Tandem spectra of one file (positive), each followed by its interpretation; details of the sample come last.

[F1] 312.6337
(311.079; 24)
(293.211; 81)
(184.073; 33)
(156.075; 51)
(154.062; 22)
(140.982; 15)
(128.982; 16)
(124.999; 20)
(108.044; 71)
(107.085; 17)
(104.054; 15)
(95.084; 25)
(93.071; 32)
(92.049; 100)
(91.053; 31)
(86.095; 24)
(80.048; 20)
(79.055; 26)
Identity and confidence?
Low-mass fragments fit 93.071 C7H9+, 86.095 C5H12N+, 79.055 C6H7+. Retention 3.5 min.

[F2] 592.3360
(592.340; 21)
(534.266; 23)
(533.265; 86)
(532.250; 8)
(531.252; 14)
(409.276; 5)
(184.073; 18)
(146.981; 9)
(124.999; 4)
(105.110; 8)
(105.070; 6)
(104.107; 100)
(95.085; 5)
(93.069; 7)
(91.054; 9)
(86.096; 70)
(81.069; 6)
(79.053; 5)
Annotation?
A weak lead: LPC 22:5, C30H52NO7P, [M+Na]+. (p = 0.54). Retention 3.5 min.
Peak assignments: 592.340 = precursor; 533.265 = C27H43NaO7P+ (C3H9N lost); 409.276 = C27H37O3+; 146.981 = C2H5NaO4P+; 105.070 = C8H9+; 104.107 = C5H14NO+; 95.085 = C7H11+; 91.054 = C7H7+; 86.096 = C5H12N+; 81.069 = C6H9+; 79.053 = C6H7+

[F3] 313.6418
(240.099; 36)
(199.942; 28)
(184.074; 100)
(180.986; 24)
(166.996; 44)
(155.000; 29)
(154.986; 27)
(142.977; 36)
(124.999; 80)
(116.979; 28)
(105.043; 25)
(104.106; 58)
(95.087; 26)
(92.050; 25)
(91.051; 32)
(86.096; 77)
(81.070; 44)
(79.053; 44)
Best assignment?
Low-mass fragments fit 104.106 C5H14NO+, 95.087 C7H11+, 92.050 C6H6N+, 86.096 C5H12N+, 81.070 C6H9+. Retention 3.5 min.

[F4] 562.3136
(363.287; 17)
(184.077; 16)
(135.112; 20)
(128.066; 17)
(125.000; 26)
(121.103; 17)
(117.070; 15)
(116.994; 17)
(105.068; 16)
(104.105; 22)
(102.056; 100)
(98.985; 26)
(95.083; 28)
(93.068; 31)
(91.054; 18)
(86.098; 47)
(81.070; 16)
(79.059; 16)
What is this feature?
Likely formula C27H48NO9P ([M+H]+, ion C27H49NO9P+). A better scan would help confirm this. (p = 0.83). Retention 3.8 min.
Peak assignments: 363.287 = C23H39O3+; 184.077 = C12H10NO+; 125.000 = C2H6O4P+; 121.103 = C9H13+; 117.070 = C9H9+; 102.056 = C4H8NO2+; 98.985 = H4O4P+; 93.068 = C7H9+; 91.054 = C7H7+; 86.098 = C5H12N+; 81.070 = C6H9+

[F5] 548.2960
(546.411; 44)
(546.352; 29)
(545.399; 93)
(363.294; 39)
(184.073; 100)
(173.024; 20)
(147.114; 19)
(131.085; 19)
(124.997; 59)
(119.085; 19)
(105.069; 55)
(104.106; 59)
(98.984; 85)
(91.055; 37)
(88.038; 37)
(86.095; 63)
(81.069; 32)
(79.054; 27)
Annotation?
Likely formula C26H46NO9P ([M+H]+, ion C26H47NO9P+). (p = 0.87). Retention 4.1 min.
Peak assignments: 184.073 = C5H15NO4P+; 131.085 = C10H11+; 119.085 = C9H11+; 105.069 = C8H9+; 104.106 = C5H14NO+; 98.984 = H4O4P+; 91.055 = C7H7+; 88.038 = C3H6NO2+; 86.095 = C5H12N+; 81.069 = C6H9+; 79.054 = C6H7+

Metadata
Listed for the study as a whole: Mus musculus, Trypanosoma cruzi
Mass spectrometer: maXis
Data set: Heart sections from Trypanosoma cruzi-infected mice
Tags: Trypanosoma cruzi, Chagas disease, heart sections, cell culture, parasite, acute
